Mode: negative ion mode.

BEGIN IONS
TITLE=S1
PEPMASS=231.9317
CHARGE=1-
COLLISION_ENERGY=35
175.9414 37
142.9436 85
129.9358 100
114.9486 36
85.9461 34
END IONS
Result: Reads as inorganic or metal-containing ion. Eluted at 589 s.

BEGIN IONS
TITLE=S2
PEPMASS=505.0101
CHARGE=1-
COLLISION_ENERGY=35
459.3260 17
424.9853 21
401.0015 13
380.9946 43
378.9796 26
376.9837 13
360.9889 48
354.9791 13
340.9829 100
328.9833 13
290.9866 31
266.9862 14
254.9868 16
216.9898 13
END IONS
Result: Reads as inorganic or metal-containing ion. Eluted at 590 s.

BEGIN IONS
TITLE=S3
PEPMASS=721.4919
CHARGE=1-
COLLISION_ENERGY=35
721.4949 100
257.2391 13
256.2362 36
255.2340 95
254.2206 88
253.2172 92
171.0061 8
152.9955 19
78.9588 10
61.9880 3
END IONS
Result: Ion formula C38H72O10P-; adduct and structure open. The selected precursor is its M+2 isotope peak. Eluted at 591 s.

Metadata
Organism: Vibrio cholerae
MS platform: Thermo Fusion Orbitrap
Strain: N16961 background
Method: rp neg
Material: bacterial cells
Dataset: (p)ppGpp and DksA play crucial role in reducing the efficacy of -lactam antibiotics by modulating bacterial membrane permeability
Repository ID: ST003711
